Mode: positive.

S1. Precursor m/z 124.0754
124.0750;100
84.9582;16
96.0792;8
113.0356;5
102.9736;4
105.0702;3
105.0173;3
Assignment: Precursor loses CO to 96.0792. Formula: undetermined. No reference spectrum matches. Observed at 42 s.

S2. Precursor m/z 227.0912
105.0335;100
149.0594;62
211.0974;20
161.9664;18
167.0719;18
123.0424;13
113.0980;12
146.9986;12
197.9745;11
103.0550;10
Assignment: Likely formula C11H14O5 ([M+H]+, ion C11H15O5+). Confidence 0.80. Observed at 45 s.
Structure candidates for C11H14O5 [M+H]+, most likely first: 5% Genipin, COC(=O)C1=COC(O)C2C(CO)=CCC12 | 4% [(2S,3R)-2,3,4-trihydroxybutyl] benzoate, O=C(OCC(O)C(O)CO)c1ccccc1 | 4% O=C(OCCOCOCO)c1ccccc1 (in silico) | 87% something else
Annotated peaks: 103.0550 C8H7+ (C3H8O5 lost) | 105.0335 C7H5O+ (C4H10O4 lost) | 149.0594 C9H9O2+ (C2H6O3 lost)

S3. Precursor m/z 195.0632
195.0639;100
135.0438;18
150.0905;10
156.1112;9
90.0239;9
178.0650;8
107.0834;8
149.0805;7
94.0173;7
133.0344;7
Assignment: Ion formula probably C8H12NaO4+. Observed at 157 s.

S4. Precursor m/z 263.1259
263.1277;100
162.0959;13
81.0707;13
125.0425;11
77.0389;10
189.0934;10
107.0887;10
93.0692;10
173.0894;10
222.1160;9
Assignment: Ion formula probably C13H20NaO4+. Observed at 187 s.

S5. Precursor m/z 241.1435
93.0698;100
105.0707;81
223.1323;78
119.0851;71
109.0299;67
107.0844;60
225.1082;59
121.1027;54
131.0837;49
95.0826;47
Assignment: Ion formula C13H21O4+; adduct and structure open. Much of the strong signal is not assigned to this ion. Observed at 187 s.

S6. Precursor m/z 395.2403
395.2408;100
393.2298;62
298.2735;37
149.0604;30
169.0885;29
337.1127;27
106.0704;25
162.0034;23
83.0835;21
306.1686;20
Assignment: Formula: undetermined. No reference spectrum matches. Observed at 250 s.

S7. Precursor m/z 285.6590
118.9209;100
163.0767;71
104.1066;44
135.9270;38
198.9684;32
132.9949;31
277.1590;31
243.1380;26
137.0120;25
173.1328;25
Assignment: Formula: undetermined. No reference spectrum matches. Observed at 307 s.

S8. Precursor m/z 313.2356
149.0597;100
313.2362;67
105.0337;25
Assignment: Formula: undetermined. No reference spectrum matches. Observed at 311 s.

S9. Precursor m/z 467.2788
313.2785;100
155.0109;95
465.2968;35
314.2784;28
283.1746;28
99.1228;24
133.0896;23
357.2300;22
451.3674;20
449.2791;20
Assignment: Ion formula probably C22H44O8P+. Another ion of the same compound would help confirm this. Observed at 330 s.

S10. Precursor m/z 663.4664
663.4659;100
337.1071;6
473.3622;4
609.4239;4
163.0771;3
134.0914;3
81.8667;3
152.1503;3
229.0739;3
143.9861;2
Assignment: Ion formula probably C33H68NaO11+. Another ion of the same compound would help confirm this. Observed at 382 s.

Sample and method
Source: Homo sapiens
Acquired on: maXis
Run details: material: stool; extract: ethanol extraction; recent antibiotic use: <1 week
Project: CMI - UVA Fecal Metabolomics 10.11.2018
Accession: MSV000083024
